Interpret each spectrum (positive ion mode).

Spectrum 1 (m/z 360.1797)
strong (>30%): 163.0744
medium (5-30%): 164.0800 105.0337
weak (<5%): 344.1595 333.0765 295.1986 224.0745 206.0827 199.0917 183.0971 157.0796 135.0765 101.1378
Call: Ion formula C20H26NO5+; adduct and structure open. This scan alone may not settle the call. (p = 0.95). Elutes at 0.9 min.
Peaks:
m/z 105.0337 C7H5O+
m/z 163.0744 C10H11O2+

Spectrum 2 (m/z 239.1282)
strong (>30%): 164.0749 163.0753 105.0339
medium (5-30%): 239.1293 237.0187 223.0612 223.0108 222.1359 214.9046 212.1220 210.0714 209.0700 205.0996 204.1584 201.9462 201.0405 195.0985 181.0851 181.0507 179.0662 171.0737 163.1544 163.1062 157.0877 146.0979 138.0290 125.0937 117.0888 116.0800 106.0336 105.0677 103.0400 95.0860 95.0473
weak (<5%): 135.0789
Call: Ion C13H19O4+, likely [M+H]+ of C13H18O4; structure open. Much of the strong signal is not assigned to this ion. Elutes at 0.9 min.

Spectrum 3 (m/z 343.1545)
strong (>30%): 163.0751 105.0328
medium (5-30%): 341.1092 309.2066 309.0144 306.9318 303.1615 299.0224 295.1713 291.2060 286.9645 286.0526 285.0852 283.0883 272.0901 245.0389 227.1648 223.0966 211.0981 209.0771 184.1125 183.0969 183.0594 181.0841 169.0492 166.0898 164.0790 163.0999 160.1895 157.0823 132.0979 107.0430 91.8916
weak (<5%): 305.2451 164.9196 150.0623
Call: Likely Di(propylene glycol) dibenzoate, CC(COCC(C)OC(=O)c1ccccc1)OC(=O)c1ccccc1 or a close isomer (C20H22O5, [M+H]+). Much of the strong signal is not assigned to this ion. Elutes at 0.9 min.

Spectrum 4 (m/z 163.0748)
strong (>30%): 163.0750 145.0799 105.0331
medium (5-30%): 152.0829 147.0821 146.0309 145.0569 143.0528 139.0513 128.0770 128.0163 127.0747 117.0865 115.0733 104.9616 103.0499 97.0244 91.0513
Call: Tentative composition C10H11O2+. This scan alone may not settle the call. Much of the strong signal is not assigned to this ion. Elutes at 0.9 min.

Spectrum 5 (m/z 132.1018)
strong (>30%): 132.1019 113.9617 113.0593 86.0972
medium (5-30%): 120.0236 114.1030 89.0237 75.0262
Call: Ion C6H14NO2+, likely [M+H]+ of C6H13NO2; structure open. Elutes at 0.8 min.

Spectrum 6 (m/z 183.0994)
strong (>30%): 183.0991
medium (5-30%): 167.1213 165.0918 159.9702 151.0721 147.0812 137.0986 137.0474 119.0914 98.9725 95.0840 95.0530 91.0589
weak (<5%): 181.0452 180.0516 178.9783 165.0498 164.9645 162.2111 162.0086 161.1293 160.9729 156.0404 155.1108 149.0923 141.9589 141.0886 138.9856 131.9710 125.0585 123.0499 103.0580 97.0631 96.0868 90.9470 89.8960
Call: Tentative composition C6H11N6O+. This scan alone may not settle the call. Elutes at 0.8 min.

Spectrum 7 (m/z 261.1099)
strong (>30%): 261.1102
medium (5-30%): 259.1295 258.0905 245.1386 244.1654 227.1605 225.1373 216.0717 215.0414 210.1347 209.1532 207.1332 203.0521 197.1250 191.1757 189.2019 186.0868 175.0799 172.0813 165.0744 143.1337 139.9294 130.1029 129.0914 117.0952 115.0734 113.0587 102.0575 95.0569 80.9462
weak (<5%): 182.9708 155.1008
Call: Tentative composition C13H18NaO4+. Another ion of the same compound would help confirm this. Elutes at 0.9 min.

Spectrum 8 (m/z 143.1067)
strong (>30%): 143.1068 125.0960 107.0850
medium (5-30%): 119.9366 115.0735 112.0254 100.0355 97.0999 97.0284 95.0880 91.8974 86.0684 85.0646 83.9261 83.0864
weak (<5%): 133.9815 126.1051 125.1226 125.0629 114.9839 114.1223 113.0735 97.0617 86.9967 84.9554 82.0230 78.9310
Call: Ion C8H15O2+, likely [M+H]+ of C8H14O2; structure open. (p = 0.87). Elutes at 0.9 min.
Ranked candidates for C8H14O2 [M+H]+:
CCCC1CCCC(=O)O1 (19%)
4,6-dimethyloxepan-2-one, CC1COC(=O)CC(C)C1 (11%)
4,5-dimethyloxepan-2-one, CC1CCOC(=O)CC1C (6%)
gamma-Octanolactone, CCCCC1CCC(=O)O1 (4%)
none of these (60%)
Peaks:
m/z 83.0864 C6H11+
m/z 85.0646 C5H9O+
m/z 107.0850 C8H11+
m/z 125.0960 C8H13O+
m/z 143.1068 C8H15O2+ precursor

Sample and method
Organism: Homo sapiens
Acquired on: maXis
Preparation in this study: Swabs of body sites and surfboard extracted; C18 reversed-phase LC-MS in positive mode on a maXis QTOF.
Sample: material: surfboard surface swab; method: C18 reversed phase, positive mode, maXis
Data set: Surferbiome Ireland
Tags: surfer, american gut
Accession: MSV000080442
